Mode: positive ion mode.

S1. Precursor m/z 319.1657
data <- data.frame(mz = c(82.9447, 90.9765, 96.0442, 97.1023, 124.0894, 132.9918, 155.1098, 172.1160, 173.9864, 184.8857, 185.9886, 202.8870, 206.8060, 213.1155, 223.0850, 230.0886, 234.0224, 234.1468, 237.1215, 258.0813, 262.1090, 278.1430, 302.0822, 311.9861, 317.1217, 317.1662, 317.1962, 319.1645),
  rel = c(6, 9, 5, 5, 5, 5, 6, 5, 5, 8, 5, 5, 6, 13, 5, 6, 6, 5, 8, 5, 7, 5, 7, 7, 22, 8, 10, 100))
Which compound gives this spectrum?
Low-mass fragments fit 97.1023 C7H13+. Formula: undetermined. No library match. It comes off at 9.7 min.

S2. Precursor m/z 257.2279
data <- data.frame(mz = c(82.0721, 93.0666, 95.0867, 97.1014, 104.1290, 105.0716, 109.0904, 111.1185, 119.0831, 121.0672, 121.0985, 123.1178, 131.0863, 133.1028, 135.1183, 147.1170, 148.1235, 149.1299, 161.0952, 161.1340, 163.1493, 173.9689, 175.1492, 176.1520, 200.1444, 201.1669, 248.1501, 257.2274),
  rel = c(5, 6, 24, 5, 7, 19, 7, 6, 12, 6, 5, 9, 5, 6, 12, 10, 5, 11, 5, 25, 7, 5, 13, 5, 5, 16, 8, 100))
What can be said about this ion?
Ion formula probably C19H29+. This scan alone may not settle the call. It comes off at 6.9 min.

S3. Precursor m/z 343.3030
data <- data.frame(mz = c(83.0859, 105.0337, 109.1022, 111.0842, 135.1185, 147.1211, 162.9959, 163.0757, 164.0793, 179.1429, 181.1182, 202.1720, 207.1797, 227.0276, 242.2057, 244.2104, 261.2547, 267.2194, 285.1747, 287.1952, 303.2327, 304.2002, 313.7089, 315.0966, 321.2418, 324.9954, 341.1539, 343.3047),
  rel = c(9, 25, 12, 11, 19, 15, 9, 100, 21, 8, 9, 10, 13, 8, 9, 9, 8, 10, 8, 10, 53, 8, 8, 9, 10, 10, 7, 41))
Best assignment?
Low-mass fragments fit 109.1022 C8H13+, 83.0859 C6H11+. Formula: undetermined. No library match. It comes off at 6.8 min.

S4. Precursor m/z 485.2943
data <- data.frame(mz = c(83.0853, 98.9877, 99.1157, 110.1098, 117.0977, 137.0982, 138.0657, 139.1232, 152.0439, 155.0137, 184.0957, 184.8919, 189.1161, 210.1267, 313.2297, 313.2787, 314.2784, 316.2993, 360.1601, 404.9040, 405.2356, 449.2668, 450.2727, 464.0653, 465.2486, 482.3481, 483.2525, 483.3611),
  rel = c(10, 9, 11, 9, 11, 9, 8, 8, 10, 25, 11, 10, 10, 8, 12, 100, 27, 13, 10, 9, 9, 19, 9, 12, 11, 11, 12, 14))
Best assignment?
Ion formula probably C26H45O6S+. This scan alone may not settle the call. It comes off at 7.6 min.

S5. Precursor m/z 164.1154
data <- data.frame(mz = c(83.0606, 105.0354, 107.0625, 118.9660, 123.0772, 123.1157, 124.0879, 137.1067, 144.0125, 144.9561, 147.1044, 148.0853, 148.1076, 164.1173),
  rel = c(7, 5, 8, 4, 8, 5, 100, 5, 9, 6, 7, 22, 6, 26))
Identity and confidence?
Low-mass fragments fit 83.0606 C4H7N2+. Formula: undetermined. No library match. It comes off at 10.5 min.

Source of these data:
Organism: Homo sapiens
Mass spectrometer: impact
Material: feces
Extract: ethanol-water (9:1)
Clinical group: healthy
Method: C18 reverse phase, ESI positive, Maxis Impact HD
Time: day 6
Title: Malawi Legume Study
Keywords: Stool, metabolomics
